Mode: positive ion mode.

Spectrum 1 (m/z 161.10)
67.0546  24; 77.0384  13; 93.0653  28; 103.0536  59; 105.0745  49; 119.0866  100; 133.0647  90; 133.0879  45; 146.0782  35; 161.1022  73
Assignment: Reads as inorganic or metal-containing ion. This scan alone may not settle the call. RT = 12.4 min

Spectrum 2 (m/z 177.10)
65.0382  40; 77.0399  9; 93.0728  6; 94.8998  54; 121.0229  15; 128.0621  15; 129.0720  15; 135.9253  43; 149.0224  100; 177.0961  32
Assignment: Reads as inorganic or metal-containing ion. This scan alone may not settle the call. RT = 12.4 min

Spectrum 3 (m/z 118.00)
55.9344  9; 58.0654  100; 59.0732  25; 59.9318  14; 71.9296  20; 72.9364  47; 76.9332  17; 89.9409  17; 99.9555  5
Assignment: Reads as inorganic or metal-containing ion. RT = 12.4 min

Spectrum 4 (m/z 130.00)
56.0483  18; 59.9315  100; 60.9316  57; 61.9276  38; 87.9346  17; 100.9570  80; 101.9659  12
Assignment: Reads as inorganic or metal-containing ion. RT = 12.4 min

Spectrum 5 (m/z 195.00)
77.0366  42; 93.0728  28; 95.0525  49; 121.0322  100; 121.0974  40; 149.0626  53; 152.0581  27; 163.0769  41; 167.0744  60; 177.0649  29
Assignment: No formula scored well. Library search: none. RT = 12.4 min

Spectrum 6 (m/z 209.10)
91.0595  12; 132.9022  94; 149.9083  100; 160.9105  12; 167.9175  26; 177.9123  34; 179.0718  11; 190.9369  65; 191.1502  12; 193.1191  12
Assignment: Reads as inorganic or metal-containing ion. RT = 12.4 min

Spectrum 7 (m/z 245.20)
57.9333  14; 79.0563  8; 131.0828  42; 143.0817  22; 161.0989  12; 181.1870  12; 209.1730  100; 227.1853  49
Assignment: No formula scored well. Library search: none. RT = 12.4 min

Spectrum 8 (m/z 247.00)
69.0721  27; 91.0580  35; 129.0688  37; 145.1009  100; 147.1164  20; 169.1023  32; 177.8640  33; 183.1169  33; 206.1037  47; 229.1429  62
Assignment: No formula scored well. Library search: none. RT = 12.4 min

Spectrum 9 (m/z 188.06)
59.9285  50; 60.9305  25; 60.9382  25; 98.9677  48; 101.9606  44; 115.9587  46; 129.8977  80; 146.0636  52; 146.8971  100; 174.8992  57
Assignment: Reads as inorganic or metal-containing ion. This scan alone may not settle the call. RT = 12.4 min

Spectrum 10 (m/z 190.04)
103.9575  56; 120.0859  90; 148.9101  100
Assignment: Reads as inorganic or metal-containing ion. This scan alone may not settle the call. RT = 12.4 min

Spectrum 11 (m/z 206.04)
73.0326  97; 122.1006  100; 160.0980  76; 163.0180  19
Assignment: Reads as inorganic or metal-containing ion. This scan alone may not settle the call. RT = 12.4 min

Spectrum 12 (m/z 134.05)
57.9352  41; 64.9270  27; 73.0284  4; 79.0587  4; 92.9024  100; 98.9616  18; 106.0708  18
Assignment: Reads as inorganic or metal-containing ion. RT = 12.4 min

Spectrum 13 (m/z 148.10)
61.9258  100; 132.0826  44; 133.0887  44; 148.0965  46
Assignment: Reads as inorganic or metal-containing ion. This scan alone may not settle the call. RT = 12.4 min

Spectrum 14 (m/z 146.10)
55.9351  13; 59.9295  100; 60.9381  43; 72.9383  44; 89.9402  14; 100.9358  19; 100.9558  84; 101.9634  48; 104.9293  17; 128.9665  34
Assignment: Reads as inorganic or metal-containing ion. RT = 12.5 min

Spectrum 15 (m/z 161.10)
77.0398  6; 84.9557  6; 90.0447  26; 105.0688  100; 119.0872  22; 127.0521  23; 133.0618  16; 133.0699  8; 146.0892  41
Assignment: Reads as inorganic or metal-containing ion. This scan alone may not settle the call. RT = 12.5 min

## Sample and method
Species: Mus musculus
Mass spectrometer: ABI Sciex 5600 TripleTOF
Material: serum
Treatment: none (chow diet)
Genotype: Ahr heterozygous (Ahr+/-)
Sample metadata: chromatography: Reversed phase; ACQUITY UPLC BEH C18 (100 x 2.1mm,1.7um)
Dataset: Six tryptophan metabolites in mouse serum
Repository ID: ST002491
